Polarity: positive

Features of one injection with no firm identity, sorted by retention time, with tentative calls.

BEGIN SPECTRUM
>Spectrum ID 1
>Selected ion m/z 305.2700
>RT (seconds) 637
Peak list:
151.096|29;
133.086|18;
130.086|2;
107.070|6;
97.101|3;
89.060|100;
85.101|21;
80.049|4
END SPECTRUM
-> Small ions: 151.096 C6H15O4+, 107.070 C4H11O3+, 89.060 C4H9O2+, 85.101 C6H13+.

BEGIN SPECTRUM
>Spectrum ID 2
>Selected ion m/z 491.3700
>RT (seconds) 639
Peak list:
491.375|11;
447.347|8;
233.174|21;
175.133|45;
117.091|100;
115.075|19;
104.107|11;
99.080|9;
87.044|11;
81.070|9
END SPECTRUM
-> Small ions: 117.091 C6H13O2+, 115.075 C6H11O2+, 104.107 C5H14NO+, 99.080 C6H11O+, 87.044 C4H7O2+, 81.070 C6H9+.

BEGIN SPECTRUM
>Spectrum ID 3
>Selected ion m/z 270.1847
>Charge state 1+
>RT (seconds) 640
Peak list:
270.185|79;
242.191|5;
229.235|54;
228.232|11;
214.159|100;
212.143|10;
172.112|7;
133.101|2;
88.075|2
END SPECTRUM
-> Likely formula C18H23NO ([M+H]+, ion C18H24NO+). Likely class: Indoles and derivatives. This scan alone may not settle the call.

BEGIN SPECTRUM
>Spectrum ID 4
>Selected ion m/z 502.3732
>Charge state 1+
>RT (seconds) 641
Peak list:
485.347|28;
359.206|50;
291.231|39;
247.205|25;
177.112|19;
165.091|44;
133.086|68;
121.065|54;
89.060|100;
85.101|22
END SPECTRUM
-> Precursor loses NH3 to 485.347. Peaks explained: 485.347 C27H49O7+, 359.206 C18H31O7+, 247.205 C17H27O+, 165.091 C10H13O2+, 121.065 C8H9O+, 85.101 C6H13+. Tentatively CCCCCCCCCc1ccc(OCCOCCOCCOCCOCCOCCO)cc1 or a related isomer (C27H48O7, [M+NH4]+). Likely class: Benzene and substituted derivatives.
Structure candidates for C27H48O7 [M+NH4]+, most likely first: CCCCCCC(C)(C)c1ccc(OCCOCCOCCOCCOCCOCCO)cc1: 21%; CCCCCCCCCc1ccc(OCCOCCOCCOCCOCCOCCO)cc1: 14%; something else: 65%

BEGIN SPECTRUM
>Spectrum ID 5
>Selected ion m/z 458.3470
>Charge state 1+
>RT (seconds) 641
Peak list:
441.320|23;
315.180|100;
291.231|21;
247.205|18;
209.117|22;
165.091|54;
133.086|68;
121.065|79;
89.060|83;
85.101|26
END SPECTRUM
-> Precursor loses NH3 to 441.320. Main product ions: 315.180 C16H27O6+, 165.091 C10H13O2+, 121.065 C8H9O+. Tentatively CCCCCCCCCc1ccc(OCCOCCOCCOCCOCCO)cc1 or a related isomer (C25H44O6, [M+NH4]+). Likely class: Benzene and substituted derivatives.
Structure candidates for C25H44O6 [M+NH4]+, most likely first: CCCCCCC(C)(C)c1ccc(OCCOCCOCCOCCOCCO)cc1: 28%; CCCCCCCCCc1ccc(OCCOCCOCCOCCOCCO)cc1: 14%; something else: 58%

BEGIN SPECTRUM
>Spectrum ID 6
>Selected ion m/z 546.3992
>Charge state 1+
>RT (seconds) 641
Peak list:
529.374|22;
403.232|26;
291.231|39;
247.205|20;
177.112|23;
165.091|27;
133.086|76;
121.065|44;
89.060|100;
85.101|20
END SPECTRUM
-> Tentatively CCCCCCCCCc1ccc(OCCOCCOCCOCCOCCOCCOCCO)cc1 or a related isomer (C29H52O8, [M+NH4]+). Likely class: Benzene and substituted derivatives.
Structure candidates for C29H52O8 [M+NH4]+, most likely first: CCCCCCCCCc1ccc(OCCOCCOCCOCCOCCOCCOCCO)cc1: 22%; CCCCCCC(C)(C)c1ccc(OCCOCCOCCOCCOCCOCCOCCO)cc1: 18%; something else: 60%

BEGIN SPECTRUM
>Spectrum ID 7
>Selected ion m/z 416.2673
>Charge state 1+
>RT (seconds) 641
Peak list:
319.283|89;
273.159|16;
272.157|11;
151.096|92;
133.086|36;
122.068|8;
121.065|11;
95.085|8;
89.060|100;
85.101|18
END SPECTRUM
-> Tentatively 2-[2-(2-dodecoxyethoxy)ethoxy]ethyl hydrogen sulfate, CCCCCCCCCCCCOCCOCCOCCOS(=O)(=O)O or a related isomer (C18H38O7S, [M+NH4]+). Likely class: Organic sulfuric acids and derivatives.
Structure candidates for C18H38O7S [M+NH4]+, most likely first: 2-[2-(2-dodecoxyethoxy)ethoxy]ethyl hydrogen sulfate, CCCCCCCCCCCCOCCOCCOCCOS(=O)(=O)O: 66%; something else: 34%

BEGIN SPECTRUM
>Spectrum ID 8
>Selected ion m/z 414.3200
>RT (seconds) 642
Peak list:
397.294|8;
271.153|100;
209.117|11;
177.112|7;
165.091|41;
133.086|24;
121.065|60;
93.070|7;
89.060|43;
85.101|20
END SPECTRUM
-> Likely formula C23H40O5 ([M+NH4]+, ion C23H44NO5+).
Structure candidates for C23H40O5 [M+NH4]+, most likely first: CCCCCCC(C)(C)c1ccc(OCCOCCOCCOCCO)cc1: 30%; something else: 70%

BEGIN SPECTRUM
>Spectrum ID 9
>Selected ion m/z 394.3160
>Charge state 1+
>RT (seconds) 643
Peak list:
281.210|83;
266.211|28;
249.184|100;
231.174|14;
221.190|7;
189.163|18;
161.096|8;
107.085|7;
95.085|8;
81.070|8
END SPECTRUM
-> Best ion formula, uncertain: C20H44NO6+. This scan alone may not settle the call.

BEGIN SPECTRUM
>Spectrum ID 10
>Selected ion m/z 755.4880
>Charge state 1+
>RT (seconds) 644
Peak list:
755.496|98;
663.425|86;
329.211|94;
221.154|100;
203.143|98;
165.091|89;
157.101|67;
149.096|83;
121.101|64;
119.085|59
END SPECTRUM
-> Small ions: 157.101 C12H13+, 149.096 C10H13O+, 119.085 C9H11+. Candidate ion formulas, none certain: C48H67O7+ (score 0.50, explains 100%).

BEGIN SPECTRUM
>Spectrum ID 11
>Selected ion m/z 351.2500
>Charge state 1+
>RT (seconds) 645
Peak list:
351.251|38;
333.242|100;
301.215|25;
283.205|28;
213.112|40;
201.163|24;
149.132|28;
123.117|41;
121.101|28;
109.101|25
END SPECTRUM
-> Small ions: 149.132 C11H17+, 123.117 C9H15+, 109.101 C8H13+.

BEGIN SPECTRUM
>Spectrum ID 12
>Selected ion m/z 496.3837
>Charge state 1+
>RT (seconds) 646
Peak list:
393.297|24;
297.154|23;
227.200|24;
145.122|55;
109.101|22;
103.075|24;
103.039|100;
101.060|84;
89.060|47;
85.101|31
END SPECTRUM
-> Likely formula C25H50O8 ([M+NH4]+, ion C25H54NO8+). Likely class: Carboxylic acids and derivatives. This scan alone may not settle the call.
Structure candidates for C25H50O8 [M+NH4]+, most likely first: CCCCCCCCCCCCCOCCOCCOCCOCCOCCOCC(=O)O: 25%; something else: 75%

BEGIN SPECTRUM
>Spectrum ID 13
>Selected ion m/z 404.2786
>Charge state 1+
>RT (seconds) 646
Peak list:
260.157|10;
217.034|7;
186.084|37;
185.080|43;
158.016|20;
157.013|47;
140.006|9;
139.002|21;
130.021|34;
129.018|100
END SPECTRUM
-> Composition C24H38NO4+; not identified further. This scan alone may not settle the call.

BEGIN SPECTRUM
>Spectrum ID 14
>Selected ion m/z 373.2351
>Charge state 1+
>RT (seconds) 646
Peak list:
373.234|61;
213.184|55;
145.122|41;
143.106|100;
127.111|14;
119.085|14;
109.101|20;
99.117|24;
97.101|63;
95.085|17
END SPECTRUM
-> Best ion formula, uncertain: C21H34NaO4+. Another ion of the same compound would help confirm this.

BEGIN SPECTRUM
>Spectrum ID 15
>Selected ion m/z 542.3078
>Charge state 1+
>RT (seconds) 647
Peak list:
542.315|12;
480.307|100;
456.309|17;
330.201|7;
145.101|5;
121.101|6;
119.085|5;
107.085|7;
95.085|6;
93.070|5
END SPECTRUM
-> Precursor loses C3H2O3 to 456.309. Best ion formula, uncertain: C29H45NNaO7+.

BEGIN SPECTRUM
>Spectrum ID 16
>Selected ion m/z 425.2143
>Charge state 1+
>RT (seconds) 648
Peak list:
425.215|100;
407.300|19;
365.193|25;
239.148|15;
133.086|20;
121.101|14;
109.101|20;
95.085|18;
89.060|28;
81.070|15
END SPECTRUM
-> Precursor loses C2H4O2 to 365.193. Likely formula C20H34O8 ([M+Na]+, ion C20H34NaO8+). This scan alone may not settle the call.

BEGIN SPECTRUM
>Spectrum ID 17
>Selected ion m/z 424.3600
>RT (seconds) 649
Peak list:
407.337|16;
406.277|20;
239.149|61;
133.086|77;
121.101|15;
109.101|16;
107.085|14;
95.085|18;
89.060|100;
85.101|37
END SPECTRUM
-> Small ions: 109.101 C8H13+, 107.085 C8H11+, 95.085 C7H11+, 89.060 C4H9O2+, 85.101 C6H13+.

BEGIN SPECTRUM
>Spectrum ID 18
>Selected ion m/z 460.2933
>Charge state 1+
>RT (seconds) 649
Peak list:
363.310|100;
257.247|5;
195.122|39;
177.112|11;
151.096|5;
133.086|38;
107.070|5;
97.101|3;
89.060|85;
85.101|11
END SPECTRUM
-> Likely CCCCCCCCCCCCOCCOCCOCCOCCOS(=O)(=O)O or a close isomer (C20H42O8S, [M+NH4]+). Likely class: Organic sulfuric acids and derivatives.
Structure candidates for C20H42O8S [M+NH4]+, most likely first: CCCCCCCCCCCCOCCOCCOCCOCCOS(=O)(=O)O: 75%; something else: 25%

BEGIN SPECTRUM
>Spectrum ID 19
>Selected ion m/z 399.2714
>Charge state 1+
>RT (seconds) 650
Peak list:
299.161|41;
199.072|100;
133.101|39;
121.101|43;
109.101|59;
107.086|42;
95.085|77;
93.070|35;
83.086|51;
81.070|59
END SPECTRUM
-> Likely formula C20H40O6 ([M+Na]+, ion C20H40NaO6+). Another ion of the same compound would help confirm this.

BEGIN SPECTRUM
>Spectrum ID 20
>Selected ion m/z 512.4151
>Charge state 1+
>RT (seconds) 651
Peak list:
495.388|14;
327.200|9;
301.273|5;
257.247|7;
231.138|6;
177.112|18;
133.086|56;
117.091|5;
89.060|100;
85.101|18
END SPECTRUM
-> Precursor loses NH3 to 495.388. Likely Dodecylheptaglycol, CCCCCCCCCCCCOCCOCCOCCOCCOCCOCCOCCO or a close isomer (C26H54O8, [M+NH4]+). Likely class: Organooxygen compounds.
Structure candidates for C26H54O8 [M+NH4]+, most likely first: Dodecylheptaglycol, CCCCCCCCCCCCOCCOCCOCCOCCOCCOCCOCCO: 70%; something else: 30%

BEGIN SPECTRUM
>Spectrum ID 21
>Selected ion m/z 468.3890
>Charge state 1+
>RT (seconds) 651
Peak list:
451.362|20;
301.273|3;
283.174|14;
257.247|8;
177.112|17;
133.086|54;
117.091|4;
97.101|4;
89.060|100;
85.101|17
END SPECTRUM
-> Precursor loses NH3 to 451.362. Main product ions: 451.362 C24H51O7+, 85.101 C6H13+. Likely formula C24H50O7 ([M+NH4]+, ion C24H54NO7+). Likely class: Organooxygen compounds.
Structure candidates for C24H50O7 [M+NH4]+, most likely first: Hexaethylene glycol monododecyl ether, CCCCCCCCCCCCOCCOCCOCCOCCOCCOCCO: 38%; CCCCCCCCCCC(C)OCCOCCOCCOCCOCCOCCO (in silico): 5%; something else: 57%

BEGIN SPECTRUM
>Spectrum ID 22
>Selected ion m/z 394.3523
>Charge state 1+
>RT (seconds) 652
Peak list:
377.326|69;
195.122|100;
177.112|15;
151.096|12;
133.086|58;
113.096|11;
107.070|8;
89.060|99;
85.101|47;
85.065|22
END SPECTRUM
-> Precursor loses NH3 to 377.326. Likely formula C21H44O5 ([M+NH4]+, ion C21H48NO5+). Likely class: Organooxygen compounds.
Structure candidates for C21H44O5 [M+NH4]+, most likely first: 2-[2-[2-(2-tridecoxyethoxy)ethoxy]ethoxy]ethanol, CCCCCCCCCCCCCOCCOCCOCCOCCO: 13%; 2-[2-[2-(2-tridecan-7-yloxyethoxy)ethoxy]ethoxy]ethanol, CCCCCCC(CCCCCC)OCCOCCOCCOCCO: 6%; CCCCCCCCCCCC(C)OCCOCCOCCOCCO (in silico): 4%; something else: 77%

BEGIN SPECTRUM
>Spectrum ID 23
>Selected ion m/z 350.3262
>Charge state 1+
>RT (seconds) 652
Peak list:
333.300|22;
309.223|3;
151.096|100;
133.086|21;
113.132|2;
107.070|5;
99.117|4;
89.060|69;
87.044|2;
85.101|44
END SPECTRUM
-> Precursor loses NH3 to 333.300. Tentatively 2-[2-(2-tridecoxyethoxy)ethoxy]ethanol, CCCCCCCCCCCCCOCCOCCOCCO or a related isomer (C19H40O4, [M+NH4]+). Likely class: Organooxygen compounds.
Structure candidates for C19H40O4 [M+NH4]+, most likely first: 2-[2-(2-tridecoxyethoxy)ethoxy]ethanol, CCCCCCCCCCCCCOCCOCCOCCO: 57%; something else: 43%

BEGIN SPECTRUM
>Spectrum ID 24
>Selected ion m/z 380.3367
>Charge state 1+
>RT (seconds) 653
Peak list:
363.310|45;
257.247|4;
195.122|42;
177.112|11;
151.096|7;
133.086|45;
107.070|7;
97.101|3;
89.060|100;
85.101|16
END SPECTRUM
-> Precursor loses NH3 to 363.310. Peaks explained: 363.310 C20H43O5+, 195.122 C8H19O5+, 107.070 C4H11O3+, 85.101 C6H13+. Likely 3,6,9,12-Tetraoxatetracosan-1-ol, CCCCCCCCCCCCOCCOCCOCCOCCO or a close isomer (C20H42O5, [M+NH4]+). Likely class: Organooxygen compounds.
Structure candidates for C20H42O5 [M+NH4]+, most likely first: 3,6,9,12-Tetraoxatetracosan-1-ol, CCCCCCCCCCCCOCCOCCOCCOCCO: 83%; 2-[2-[2-[2-(3-methylundecoxy)ethoxy]ethoxy]ethoxy]ethanol, CCCCCCCCC(C)CCOCCOCCOCCOCCO: 6%; something else: 11%

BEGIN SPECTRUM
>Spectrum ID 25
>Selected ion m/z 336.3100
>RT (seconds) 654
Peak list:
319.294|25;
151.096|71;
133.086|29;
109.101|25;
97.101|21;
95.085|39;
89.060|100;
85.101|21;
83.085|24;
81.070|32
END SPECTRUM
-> Likely Triethylene Glycol Monododecyl Ether, CCCCCCCCCCCCOCCOCCOCCO or a close isomer (C18H38O4, [M+NH4]+). Likely class: Organooxygen compounds.
Structure candidates for C18H38O4 [M+NH4]+, most likely first: Triethylene Glycol Monododecyl Ether, CCCCCCCCCCCCOCCOCCOCCO: 78%; 2-[2-[2-(3-methylundecoxy)ethoxy]ethoxy]ethanol, CCCCCCCCC(C)CCOCCOCCOCCO: 3%; something else: 19%

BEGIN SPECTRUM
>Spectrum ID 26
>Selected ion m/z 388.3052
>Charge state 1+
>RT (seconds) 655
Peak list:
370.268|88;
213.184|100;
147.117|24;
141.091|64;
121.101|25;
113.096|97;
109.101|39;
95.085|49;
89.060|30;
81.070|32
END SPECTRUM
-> Best ion formula, uncertain: C21H42NO5+.

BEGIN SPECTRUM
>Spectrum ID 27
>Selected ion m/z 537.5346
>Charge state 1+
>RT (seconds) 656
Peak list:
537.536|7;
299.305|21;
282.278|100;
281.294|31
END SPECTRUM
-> Fragment formulas: 282.278 C18H36NO+, 281.294 C18H37N2+. Likely N-[2-(hexadecanoylamino)ethyl]hexadecanamide, CCCCCCCCCCCCCCCC(=O)NCCNC(=O)CCCCCCCCCCCCCCC or a close isomer (C34H68N2O2, [M+H]+). Likely class: Fatty Acyls.
Structure candidates for C34H68N2O2 [M+H]+, most likely first: N-[2-(hexadecanoylamino)ethyl]hexadecanamide, CCCCCCCCCCCCCCCC(=O)NCCNC(=O)CCCCCCCCCCCCCCC: 73%; 2-hexyl-N-[2-(2-hexyldecanoylamino)ethyl]decanamide, CCCCCCCCC(CCCCCC)C(=O)NCCNC(=O)C(CCCCCC)CCCCCCCC: 4%; something else: 23%

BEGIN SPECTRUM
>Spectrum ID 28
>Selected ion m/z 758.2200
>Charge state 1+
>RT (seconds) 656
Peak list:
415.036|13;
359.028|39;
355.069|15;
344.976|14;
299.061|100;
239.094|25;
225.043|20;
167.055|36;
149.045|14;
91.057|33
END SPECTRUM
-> Likely siloxane background ion.

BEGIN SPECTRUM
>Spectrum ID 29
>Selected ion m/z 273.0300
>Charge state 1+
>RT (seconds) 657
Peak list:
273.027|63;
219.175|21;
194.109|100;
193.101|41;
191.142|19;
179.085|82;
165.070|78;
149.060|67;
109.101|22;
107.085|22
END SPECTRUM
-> Unassigned.

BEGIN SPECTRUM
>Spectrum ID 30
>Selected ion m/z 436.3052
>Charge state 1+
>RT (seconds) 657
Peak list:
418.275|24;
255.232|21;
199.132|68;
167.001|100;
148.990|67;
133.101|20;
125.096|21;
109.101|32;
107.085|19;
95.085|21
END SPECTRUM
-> Composition C25H42NO5+; not identified further. This scan alone may not settle the call.

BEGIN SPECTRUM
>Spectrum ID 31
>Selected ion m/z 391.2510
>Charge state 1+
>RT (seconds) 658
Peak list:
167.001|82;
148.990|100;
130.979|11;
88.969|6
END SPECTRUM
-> Likely formula C20H38O5S ([M+H]+, ion C20H39O5S+).
Structure candidates for C20H38O5S [M+H]+, most likely first: CCCCC(CC)COC(=O)CS(=O)CC(=O)OCC(CC)CCCC (in silico): 13%; bis(2-ethylhexyl) 2-hydroxysulfanylbutanedioate, CCCCC(CC)COC(=O)CC(SO)C(=O)OCC(CC)CCCC: 4%; something else: 83%

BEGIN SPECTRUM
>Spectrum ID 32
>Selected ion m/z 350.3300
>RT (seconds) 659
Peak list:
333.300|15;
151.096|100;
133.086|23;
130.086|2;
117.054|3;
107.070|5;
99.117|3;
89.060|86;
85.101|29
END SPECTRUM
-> Small ions: 107.070 C4H11O3+, 89.060 C4H9O2+, 85.101 C6H13+.

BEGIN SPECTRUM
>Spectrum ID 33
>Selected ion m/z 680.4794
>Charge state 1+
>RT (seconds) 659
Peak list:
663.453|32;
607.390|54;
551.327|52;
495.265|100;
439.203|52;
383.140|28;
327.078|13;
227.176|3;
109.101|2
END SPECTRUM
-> Precursor loses NH3 to 663.453. Fragment formulas: 663.453 C42H64O4P+, 607.390 C38H56O4P+, 551.327 C34H48O4P+, 495.265 C30H40O4P+, 439.203 C26H32O4P+, 383.140 C22H24O4P+. [M+NH4]+ of C42H63O4P; best candidate, uncertain: Tris(2,4-di-tert-butylphenyl)phosphate, CC(C)(C)c1ccc(OP(=O)(Oc2ccc(C(C)(C)C)cc2C(C)(C)C)Oc2ccc(C(C)(C)C)cc2C(C)(C)C)c(C(C)(C)C)c1. Likely class: Organic phosphoric acids and derivatives.
Structure candidates for C42H63O4P [M+NH4]+, most likely first: Tris(2,4-di-tert-butylphenyl)phosphate, CC(C)(C)c1ccc(OP(=O)(Oc2ccc(C(C)(C)C)cc2C(C)(C)C)Oc2ccc(C(C)(C)C)cc2C(C)(C)C)c(C(C)(C)C)c1: 53%; something else: 47%

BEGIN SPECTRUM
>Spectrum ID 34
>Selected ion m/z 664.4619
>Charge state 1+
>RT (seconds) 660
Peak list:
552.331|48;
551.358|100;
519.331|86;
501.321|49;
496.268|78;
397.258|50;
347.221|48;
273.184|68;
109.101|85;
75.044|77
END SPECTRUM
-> Fragments: 551.358 C31H51O8+, 273.184 C18H25O2+, 109.101 C8H13+, 75.044 C3H7O2+. Best ion formula, uncertain: C34H66NO11+.
